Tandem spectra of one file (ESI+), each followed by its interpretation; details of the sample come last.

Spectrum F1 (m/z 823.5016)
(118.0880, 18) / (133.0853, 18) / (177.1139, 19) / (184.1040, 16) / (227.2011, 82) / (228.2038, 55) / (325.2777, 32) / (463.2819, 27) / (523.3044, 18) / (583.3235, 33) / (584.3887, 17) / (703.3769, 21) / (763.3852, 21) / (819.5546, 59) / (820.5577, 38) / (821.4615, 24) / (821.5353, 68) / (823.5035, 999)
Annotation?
Ion formula C39H76NaO16+; adduct and structure open. Another ion of the same compound would help confirm this. Elutes at 6.6 min.

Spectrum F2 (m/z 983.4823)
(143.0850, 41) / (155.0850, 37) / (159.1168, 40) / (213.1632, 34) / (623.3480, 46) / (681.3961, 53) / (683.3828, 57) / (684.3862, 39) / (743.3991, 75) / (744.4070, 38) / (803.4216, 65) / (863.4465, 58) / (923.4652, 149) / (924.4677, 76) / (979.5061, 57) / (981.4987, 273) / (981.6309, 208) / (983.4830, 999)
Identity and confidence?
Ion formula C47H76NaO20+; adduct and structure open. A better scan would help confirm this. Elutes at 6.6 min.
Assigned peaks: 143.0850: C11H11+; 155.0850: C12H11+; 159.1168: C12H15+; 213.1632: C16H21+; 623.3480: C26H55O16+; 681.3961: C38H58NaO9+; 923.4652: C47H71O18+ loss of H5NaO2; 983.4830: C47H76NaO20+ (precursor)

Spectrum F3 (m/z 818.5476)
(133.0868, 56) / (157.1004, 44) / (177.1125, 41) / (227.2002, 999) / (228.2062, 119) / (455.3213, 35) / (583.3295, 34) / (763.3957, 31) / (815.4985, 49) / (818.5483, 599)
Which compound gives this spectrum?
Likely formula C39H76O16 ([M+NH4]+, ion C39H80NO16+). A better scan would help confirm this. Elutes at 6.6 min.
Structure candidates for C39H76O16 [M+NH4]+, most likely first: 0.30 CCCCCCCCCCCC(=O)OCCOCCOCCOCCOCCOCCOCCOCCOCCOCCOCCOCCOCC(=O)OC; 0.18 CCCCCCCCCCCC(=O)OCCOCCOCCOCCOCCOCCOCCOCCOCCOCCOCCOCCOCCC(=O)O; 0.52 other
Assigned peaks: 157.1004: C12H13+; 227.2002: C14H27O2+; 818.5483: C39H80NO16+ (precursor)

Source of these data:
Source: Homo sapiens
MS platform: maXis impact HD
Material: stool (fecal swab)
Extract: 90% ethanol-water
Method: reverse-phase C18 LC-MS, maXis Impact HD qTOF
Study: American Gut Phase 1 - Metabolomics
Tags: human, stool, fecal, metabolome
MassIVE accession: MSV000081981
